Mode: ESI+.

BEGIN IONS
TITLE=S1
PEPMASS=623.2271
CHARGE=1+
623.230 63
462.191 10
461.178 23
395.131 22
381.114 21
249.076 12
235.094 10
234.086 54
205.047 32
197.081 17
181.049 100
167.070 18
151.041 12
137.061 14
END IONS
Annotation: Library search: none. No formula scored well. Neutral losses: C6H10O5 to 461.178. Eluted at 2.3 min.

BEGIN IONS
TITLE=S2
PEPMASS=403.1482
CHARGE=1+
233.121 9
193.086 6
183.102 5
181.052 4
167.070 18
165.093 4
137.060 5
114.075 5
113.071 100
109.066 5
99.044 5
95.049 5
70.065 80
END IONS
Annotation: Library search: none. No formula scored well. Fragments with one fitting formula: 113.071 C5H9N2O+, 70.065 C4H8N+. Often a marker: 70.065 (proline immonium); isomers are possible. Eluted at 2.4 min.

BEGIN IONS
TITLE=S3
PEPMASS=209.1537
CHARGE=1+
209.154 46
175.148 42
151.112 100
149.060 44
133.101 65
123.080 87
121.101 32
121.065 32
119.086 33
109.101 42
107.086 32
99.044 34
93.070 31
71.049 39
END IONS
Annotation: Ion C13H21O2+, likely [M+H]+ of C13H20O2; structure open. (p = 0.77). Eluted at 2.5 min.
Candidates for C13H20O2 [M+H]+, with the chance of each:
0.22 CC(=O)C=CC12OC1(C)CCCC2(C)C
0.09 3,5,5-trimethyl-4-(3-oxobutyl)cyclohex-2-en-1-one, CC(=O)CCC1C(C)=CC(=O)CC1(C)C
0.69 other
Peak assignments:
71.049 = C4H7O+
93.070 = C7H9+
99.044 = C5H7O2+
107.086 = C8H11+
109.101 = C8H13+
119.086 = C9H11+ loss of C4H10O2
121.065 = C8H9O+ loss of C5H12O
121.101 = C9H13+ loss of C4H8O2
123.080 = C8H11O+ loss of C5H10O
133.101 = C10H13+ loss of C3H8O2
151.112 = C10H15O+ loss of C3H6O
209.154 = C13H21O2+ (precursor)

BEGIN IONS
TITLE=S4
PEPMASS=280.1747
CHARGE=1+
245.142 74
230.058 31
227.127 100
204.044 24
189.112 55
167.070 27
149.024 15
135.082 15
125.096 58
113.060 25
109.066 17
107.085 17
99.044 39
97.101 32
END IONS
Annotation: Ion C12H26NO6+, likely [M+NH4]+ of C12H22O6; structure open. This scan alone may not settle the call. (p = 0.92). Eluted at 2.6 min.
Peak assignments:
97.101 = C7H13+
99.044 = C5H7O2+
107.085 = C8H11+
109.066 = C7H9O+
113.060 = C6H9O2+
125.096 = C8H13O+
167.070 = C9H11O3+
189.112 = C9H17O4+ loss of C3H9NO2
227.127 = C12H19O4+ loss of 2 H2O + NH3

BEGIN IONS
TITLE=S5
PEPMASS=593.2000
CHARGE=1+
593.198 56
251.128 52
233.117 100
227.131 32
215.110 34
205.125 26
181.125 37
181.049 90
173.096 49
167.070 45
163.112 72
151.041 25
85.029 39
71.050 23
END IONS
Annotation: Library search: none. No formula scored well. Fragments with one fitting formula: 85.029 C4H5O2+. Eluted at 2.6 min.

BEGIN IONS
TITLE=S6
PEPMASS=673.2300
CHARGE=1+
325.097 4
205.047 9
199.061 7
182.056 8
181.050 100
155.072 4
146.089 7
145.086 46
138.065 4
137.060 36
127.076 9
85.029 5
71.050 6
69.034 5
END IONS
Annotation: Tentative composition C30H41O17+. Another ion of the same compound would help confirm this. (p = 0.52). Eluted at 2.7 min.
Peak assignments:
69.034 = C4H5O+
71.050 = C4H7O+
85.029 = C4H5O2+
127.076 = C7H11O2+
137.060 = C8H9O2+
145.086 = C7H13O3+
181.050 = C9H9O4+
199.061 = C9H11O5+

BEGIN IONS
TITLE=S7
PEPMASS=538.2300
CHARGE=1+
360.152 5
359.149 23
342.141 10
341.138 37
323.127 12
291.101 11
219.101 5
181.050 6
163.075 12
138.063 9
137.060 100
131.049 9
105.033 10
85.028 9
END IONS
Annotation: [M+NH4]+ of C26H32O11; a weak lead is Matairesinoside, COc1cc(CC2COC(=O)C2Cc2ccc(OC3OC(CO)C(O)C(O)C3O)c(OC)c2)ccc1O or something close to it. (p = 0.51). Eluted at 2.8 min.
Candidates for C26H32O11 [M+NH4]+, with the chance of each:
0.51 Matairesinoside, COc1cc(CC2COC(=O)C2Cc2ccc(OC3OC(CO)C(O)C(O)C3O)c(OC)c2)ccc1O
0.08 Styraxlignolide d, COc1cc(CC2C(=O)OCC2Cc2ccc(OC3OC(CO)C(O)C(O)C3O)c(OC)c2)ccc1O
0.41 other
Peak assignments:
85.028 = C4H5O2+
105.033 = C7H5O+
131.049 = C9H7O+
137.060 = C8H9O2+
163.075 = C10H11O2+
181.050 = C9H9O4+
219.101 = C13H15O3+
291.101 = C19H15O3+
341.138 = C20H21O5+
359.149 = C20H23O6+

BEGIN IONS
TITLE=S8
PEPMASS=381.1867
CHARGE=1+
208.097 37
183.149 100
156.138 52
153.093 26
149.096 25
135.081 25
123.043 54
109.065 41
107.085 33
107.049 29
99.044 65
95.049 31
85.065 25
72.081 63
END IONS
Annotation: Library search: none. Formula candidates: C15H29N2O9+, score 0.18. Fragments with one fitting formula: 107.085 C8H11+, 72.081 C4H10N+. Eluted at 2.8 min.

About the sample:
Sample origin: Homo sapiens
MS platform: Q Exactive
Preparation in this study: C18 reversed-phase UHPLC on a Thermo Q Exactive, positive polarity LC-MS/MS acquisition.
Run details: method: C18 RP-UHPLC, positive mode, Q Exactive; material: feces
Project: ONR HumanStudy
Keywords: Sleep
Repository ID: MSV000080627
